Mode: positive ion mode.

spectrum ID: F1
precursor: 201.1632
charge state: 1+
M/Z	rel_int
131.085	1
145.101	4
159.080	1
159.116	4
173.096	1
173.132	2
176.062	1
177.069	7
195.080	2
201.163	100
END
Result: Composition C15H21+; not identified further. Elutes at 603 s.

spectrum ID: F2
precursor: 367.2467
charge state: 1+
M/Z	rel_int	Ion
81.070	40	C6H9+
83.085	48	C6H11+
95.085	84	C7H11+
109.101	78	C8H13+
121.101	46	C9H13+
123.116	48	C9H15+
135.116	37	C10H15+
137.132	36	C10H17+
149.132	65	C11H17+
163.148	41	C12H19+
331.262	38
339.268	41
349.215	100
349.252	68
END
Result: Best ion formula, uncertain: C21H35O5+. Elutes at 586 s.
Chance of each structure for C21H34O5 [M+H]+: 37% Cortolone, CC12CCC(O)CC1CCC1C2C(=O)CC2(C)C1CCC2(O)C(O)CO | 63% none of these

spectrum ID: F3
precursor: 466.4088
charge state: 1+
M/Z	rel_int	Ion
57.070	20	C4H9+
59.050	28	C3H7O+
71.085	100	C5H11+
83.085	7	C6H11+
85.101	10	C6H13+
89.059	25
97.101	13	C7H13+
111.117	7	C8H15+
113.132	17	C8H17+
117.090	61	C6H13O2+
133.085	31
171.174	7	C11H23O+
175.132	7	C9H19O3+
239.148	31	C10H23O6+
END
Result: Tentatively CCCCCCCCCCCCCCCOCCOCCOCCOCCOCCO or a related isomer (C25H52O6, [M+NH4]+). Class: Organooxygen compounds. Elutes at 622 s.
Chance of each structure for C25H52O6 [M+NH4]+: 18% CCCCCCCCCCCCCCCOCCOCCOCCOCCOCCO | 82% none of these

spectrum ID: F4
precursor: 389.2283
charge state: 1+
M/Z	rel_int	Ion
81.069	1
95.085	1
107.085	1
109.100	1
121.100	1
123.116	2
137.057	1
166.059	1
222.085	39
223.093	37	C10H16NaO4+
265.103	1
371.250	1
371.296	2
389.227	100	precursor
END
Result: C21H34NaO5+; most likely C21H34O5 as [M+Na]+. No structure assigned. Elutes at 579 s.

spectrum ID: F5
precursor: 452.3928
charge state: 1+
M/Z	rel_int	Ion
57.070	7	C4H9+
71.085	16	C5H11+
85.101	17	C6H13+
89.059	98
107.070	7	C4H11O3+
133.085	100
134.089	10
151.096	13	C6H15O4+
177.111	21
195.122	8	C8H19O5+
227.175	7
239.148	37	C10H23O6+
407.335	12	C22H47O6+ (C2H7N lost)
435.331	9
END
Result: Likely CCCCCCCCCCCCCCOCCOCCOCCOCCOCCO or a close isomer (C24H50O6, [M+NH4]+). Class: Organooxygen compounds. Elutes at 619 s.
Chance of each structure for C24H50O6 [M+NH4]+: 71% CCCCCCCCCCCCCCOCCOCCOCCOCCOCCO | 29% none of these

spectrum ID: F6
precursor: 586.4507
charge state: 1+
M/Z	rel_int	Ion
57.071	7	C4H9+
71.082	4
71.086	14	C5H11+
85.101	26	C6H13+
87.044	8	C4H7O2+
89.059	100	C4H9O2+
97.101	5	C7H13+
99.117	6	C7H15+
107.070	6	C4H11O3+
117.091	6	C6H13O2+
133.085	96	C6H13O3+
155.179	5	C11H23+
177.111	25	C8H17O4+
571.846	4
END
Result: Tentatively CCCCCCCCCCCOCCOCCOCCOCCOCCOCCOCCOCCOCCO or a related isomer (C29H60O10, [M+NH4]+). Class: Organooxygen compounds. Elutes at 586 s.
Chance of each structure for C29H60O10 [M+NH4]+: 52% CCCCCCCCCCCOCCOCCOCCOCCOCCOCCOCCOCCOCCO | 48% none of these

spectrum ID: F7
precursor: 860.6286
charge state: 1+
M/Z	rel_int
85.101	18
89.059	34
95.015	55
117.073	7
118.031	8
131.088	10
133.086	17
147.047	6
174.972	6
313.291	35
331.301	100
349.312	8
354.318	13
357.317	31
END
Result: By mass alone: 133.086 C6H13O3+, 89.059 C4H9O2+, 85.101 C6H13+. Commonly read as 133.086 (polyethylene glycol unit), 89.059 (polyethylene glycol unit), though other structures fit. Elutes at 637 s.

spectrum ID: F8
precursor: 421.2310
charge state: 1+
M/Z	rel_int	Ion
81.069	3
95.085	3	C7H11+
109.101	3	C8H13+
121.101	3
123.117	3
137.132	3
146.981	31	C2H5NaO4P+
203.044	8	C6H13NaO4P+
213.127	4	C15H17O+
221.054	15	C6H15NaO5P+
321.143	71	C12H27NaO6P+
341.265	45	C18H38NaO4+ (HPO3 lost)
403.256	4
421.231	100	precursor
END
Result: Likely Tri(butoxyethyl)phosphate, CCCCOCCOP(=O)(OCCOCCCC)OCCOCCCC or a close isomer (C18H39O7P, [M+Na]+). Elutes at 576 s.
Chance of each structure for C18H39O7P [M+Na]+: 32% Tri(butoxyethyl)phosphate, CCCCOCCOP(=O)(OCCOCCCC)OCCOCCCC | 14% tris(6-hydroxyhexyl) phosphate, O=P(OCCCCCCO)(OCCCCCCO)OCCCCCCO | 5% tris[2-(2-methylpropoxy)ethyl] phosphate, CC(C)COCCOP(=O)(OCCOCC(C)C)OCCOCC(C)C | 49% none of these

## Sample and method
Source given for the study: environmental samples
Instrument: LTQ Orbitrap Elite
Study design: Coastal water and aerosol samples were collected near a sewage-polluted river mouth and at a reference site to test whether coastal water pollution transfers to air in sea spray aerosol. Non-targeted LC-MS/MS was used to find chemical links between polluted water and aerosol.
Sample metadata: material: sea spray aerosol on filter
Data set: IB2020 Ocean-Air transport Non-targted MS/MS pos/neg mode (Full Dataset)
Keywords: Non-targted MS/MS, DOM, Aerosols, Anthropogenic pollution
